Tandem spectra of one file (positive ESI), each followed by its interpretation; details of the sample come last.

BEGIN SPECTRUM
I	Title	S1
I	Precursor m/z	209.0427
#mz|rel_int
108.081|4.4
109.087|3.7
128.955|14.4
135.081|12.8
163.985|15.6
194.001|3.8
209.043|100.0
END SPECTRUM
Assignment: Mass differences fit C2H7N to 163.985. RT 2.8 min.

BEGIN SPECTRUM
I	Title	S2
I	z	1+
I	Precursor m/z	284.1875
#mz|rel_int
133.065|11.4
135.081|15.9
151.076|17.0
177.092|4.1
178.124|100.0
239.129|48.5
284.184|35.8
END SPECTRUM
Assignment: Tentative formulas, best first: C15H26NO4+ 0.66. If C15H26NO4+: fragments: 239.129 C13H19O4+, 178.124 C11H16NO+, 151.076 C9H11O2+, 135.081 C9H11O+, 133.065 C9H9O+. Mass differences fit C2H7N to 239.129. RT 3.0 min.

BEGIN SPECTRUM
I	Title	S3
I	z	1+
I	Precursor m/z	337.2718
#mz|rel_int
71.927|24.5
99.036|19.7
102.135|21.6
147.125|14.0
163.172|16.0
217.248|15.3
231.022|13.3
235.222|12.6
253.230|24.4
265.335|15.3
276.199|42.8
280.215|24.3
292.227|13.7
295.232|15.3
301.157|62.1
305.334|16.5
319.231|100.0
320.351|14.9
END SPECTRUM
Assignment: By mass alone: 147.125 C5H15N4O+. RT 3.8 min.

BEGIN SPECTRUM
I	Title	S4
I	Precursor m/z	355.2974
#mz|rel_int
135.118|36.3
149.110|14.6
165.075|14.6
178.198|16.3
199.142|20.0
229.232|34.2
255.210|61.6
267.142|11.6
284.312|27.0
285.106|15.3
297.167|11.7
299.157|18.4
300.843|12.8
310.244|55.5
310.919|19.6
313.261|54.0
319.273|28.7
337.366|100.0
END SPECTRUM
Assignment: Best ion formula, uncertain: C20H39N2O3+. Some main peaks are unassigned, so the spectrum may be mixed. RT 5.6 min.

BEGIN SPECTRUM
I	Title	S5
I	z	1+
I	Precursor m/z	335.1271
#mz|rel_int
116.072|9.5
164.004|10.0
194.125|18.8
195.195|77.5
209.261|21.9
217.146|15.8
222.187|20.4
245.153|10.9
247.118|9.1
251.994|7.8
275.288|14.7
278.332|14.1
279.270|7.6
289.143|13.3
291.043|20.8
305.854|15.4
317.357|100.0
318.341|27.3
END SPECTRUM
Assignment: Best ion formula, uncertain: C19H20NaO4+. This ion alone may not settle the call. Some main peaks are unassigned, so the spectrum may be mixed. RT 5.8 min.

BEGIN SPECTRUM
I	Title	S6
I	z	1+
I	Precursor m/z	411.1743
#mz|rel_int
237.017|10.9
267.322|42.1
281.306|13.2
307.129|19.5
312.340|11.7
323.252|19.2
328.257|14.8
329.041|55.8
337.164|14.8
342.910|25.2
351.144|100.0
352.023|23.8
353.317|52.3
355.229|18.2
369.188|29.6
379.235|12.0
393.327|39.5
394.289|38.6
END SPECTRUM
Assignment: The ion is C24H28O4P+. This scan alone may not settle the call. Some main peaks are unassigned, so the spectrum may be mixed. RT 8.8 min.

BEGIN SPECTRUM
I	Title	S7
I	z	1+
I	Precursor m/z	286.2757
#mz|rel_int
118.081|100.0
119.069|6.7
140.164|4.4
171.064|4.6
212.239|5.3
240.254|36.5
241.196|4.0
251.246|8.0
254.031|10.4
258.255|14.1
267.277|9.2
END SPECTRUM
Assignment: Best ion formula, uncertain: C17H36NO2+. Some main peaks are unassigned, so the spectrum may be mixed. RT 9.2 min.

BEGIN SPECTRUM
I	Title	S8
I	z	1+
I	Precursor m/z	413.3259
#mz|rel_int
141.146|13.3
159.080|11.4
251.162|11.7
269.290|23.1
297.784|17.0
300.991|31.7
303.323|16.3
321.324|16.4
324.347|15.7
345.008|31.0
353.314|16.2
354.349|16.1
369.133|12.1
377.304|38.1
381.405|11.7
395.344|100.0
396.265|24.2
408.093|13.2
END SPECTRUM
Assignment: Mass differences fit 2 H2O to 377.304. RT 10.5 min.

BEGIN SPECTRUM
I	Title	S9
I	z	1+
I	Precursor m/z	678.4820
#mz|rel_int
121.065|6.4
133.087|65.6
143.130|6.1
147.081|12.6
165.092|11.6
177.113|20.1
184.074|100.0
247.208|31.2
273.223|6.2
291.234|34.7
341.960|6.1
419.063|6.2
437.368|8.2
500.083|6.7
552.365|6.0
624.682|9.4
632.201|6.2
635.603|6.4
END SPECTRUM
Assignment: By mass alone: 143.130 C6H15N4+, 133.087 C6H13O3+, 121.065 C8H9O+. Often a marker: 133.087 (polyethylene glycol unit); isomers are possible. RT 13.2 min.

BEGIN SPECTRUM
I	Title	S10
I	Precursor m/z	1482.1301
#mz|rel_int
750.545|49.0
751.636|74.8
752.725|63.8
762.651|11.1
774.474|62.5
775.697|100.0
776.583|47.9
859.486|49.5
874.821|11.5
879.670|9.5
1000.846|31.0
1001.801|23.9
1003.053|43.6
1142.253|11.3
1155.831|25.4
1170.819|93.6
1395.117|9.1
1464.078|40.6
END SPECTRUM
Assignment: The ion is C82H160N2NaO14P2+. This ion alone may not settle the call. Some main peaks are unassigned, so the spectrum may be mixed. RT 23.3 min.

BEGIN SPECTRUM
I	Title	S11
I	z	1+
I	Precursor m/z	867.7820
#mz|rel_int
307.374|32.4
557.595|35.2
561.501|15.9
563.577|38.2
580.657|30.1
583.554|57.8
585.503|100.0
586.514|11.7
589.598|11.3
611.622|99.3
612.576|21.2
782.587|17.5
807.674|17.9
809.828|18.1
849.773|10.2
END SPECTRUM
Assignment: Best ion formula, uncertain: C55H104NaO5+. This ion alone may not settle the call. RT 29.4 min.

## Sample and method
Species: Homo sapiens
MS platform: LTQ Orbitrap Velos
Preparation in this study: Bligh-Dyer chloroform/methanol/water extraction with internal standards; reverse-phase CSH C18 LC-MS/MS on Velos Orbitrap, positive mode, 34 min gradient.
Sample metadata: material: cells; treatment: viral protein NSP8 plasmid; time: 48 h; strain: HEK293T
Dataset: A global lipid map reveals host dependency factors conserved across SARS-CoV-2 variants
